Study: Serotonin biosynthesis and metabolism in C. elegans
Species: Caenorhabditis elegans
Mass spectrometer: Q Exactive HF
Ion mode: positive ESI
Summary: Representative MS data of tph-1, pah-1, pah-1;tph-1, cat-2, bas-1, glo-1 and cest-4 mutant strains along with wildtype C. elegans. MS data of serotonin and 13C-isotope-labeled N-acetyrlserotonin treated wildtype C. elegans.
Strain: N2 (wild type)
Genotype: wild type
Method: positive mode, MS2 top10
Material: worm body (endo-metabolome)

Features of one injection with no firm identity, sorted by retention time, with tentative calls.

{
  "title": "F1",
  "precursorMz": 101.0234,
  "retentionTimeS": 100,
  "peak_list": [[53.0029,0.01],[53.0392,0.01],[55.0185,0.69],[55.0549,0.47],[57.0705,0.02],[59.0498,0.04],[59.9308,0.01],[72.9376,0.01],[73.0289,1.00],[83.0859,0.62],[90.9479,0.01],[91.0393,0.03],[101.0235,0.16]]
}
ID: [M+H-H2O]+ of C4H6O4; best candidate, uncertain: Succinic acid, O=C(O)CCC(=O)O.
Fragment ions: 55.0185 = C3H3O+ (CH2O2 lost); 73.0289 = C3H5O2+ (CO lost); 101.0235 = precursor
Candidates for C4H6O4 [M+H-H2O]+, with the chance of each: 0.52 Succinic acid, O=C(O)CCC(=O)O; 0.09 Methylmalonic acid, CC(C(=O)O)C(=O)O; 0.39 other

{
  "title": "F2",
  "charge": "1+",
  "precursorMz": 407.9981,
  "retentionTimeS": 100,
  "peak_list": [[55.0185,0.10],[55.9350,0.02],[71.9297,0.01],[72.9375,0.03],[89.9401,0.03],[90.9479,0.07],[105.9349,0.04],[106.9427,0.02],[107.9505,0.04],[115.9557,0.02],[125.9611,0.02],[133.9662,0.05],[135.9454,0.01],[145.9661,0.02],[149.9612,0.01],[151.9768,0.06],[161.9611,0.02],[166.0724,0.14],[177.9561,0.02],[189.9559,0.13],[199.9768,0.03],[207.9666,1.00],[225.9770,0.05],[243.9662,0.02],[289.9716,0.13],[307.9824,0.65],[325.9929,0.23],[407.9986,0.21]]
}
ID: Reads as inorganic or metal-containing ion.

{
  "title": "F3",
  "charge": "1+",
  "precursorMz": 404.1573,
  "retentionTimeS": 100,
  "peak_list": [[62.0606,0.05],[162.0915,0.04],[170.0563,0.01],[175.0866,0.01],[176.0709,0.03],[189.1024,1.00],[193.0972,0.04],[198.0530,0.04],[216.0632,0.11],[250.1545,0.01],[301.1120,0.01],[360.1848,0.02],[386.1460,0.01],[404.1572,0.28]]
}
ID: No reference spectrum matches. Ranked ion formulas (unconfirmed): C16H27N3O7P+, score 0.17. Small ions: 62.0606 C2H8NO+.

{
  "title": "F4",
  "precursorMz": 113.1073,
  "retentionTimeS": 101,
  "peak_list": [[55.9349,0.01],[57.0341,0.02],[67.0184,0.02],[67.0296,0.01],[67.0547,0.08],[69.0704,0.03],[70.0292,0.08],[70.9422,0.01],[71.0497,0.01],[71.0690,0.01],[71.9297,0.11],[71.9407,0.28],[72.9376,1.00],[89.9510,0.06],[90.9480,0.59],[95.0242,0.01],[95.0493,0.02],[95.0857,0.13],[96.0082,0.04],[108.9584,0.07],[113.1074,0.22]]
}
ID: Best ion formula, uncertain: C6H13N2+. Possibly formed in the source. Much of the strong signal is not assigned to this ion.

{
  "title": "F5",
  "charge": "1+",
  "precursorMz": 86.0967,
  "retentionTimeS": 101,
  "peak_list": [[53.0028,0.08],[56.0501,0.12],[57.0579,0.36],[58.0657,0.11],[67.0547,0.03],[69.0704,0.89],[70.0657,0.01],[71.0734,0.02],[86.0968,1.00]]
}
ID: Likely formula C5H11N ([M+H]+, ion C5H12N+).
Fragment ions: 56.0501 = C3H6N+ (C2H6 lost); 58.0657 = C3H8N+ (C2H4 lost); 69.0704 = C5H9+ (NH3 lost); 86.0968 = precursor

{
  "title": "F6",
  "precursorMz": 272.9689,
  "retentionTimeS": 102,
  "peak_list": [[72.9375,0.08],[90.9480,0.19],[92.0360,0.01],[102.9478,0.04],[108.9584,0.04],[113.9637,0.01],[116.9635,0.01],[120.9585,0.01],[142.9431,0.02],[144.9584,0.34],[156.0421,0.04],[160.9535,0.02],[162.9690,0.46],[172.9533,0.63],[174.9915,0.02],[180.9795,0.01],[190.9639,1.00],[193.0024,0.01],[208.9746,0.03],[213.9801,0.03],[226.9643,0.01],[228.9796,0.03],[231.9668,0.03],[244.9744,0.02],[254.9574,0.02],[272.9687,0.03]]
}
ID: Reads as inorganic or metal-containing ion.

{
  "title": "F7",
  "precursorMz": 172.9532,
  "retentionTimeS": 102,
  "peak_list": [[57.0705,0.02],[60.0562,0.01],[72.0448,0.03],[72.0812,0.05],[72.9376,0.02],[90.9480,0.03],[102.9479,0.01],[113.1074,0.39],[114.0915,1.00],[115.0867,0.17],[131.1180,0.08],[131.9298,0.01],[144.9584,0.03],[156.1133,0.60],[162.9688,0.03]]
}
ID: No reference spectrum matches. No formula scored well.

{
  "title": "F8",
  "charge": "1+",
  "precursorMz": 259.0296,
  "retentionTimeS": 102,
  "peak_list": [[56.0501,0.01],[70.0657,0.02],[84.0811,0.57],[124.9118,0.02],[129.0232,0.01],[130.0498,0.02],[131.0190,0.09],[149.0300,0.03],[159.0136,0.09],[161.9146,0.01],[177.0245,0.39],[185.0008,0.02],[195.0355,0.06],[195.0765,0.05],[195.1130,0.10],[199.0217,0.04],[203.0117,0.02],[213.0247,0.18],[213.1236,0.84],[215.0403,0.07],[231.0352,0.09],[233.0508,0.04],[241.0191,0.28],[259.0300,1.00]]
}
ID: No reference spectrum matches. No formula scored well. Mass differences fit H2O to 241.0191, CO to 231.0352, CH2O2 to 213.0247.
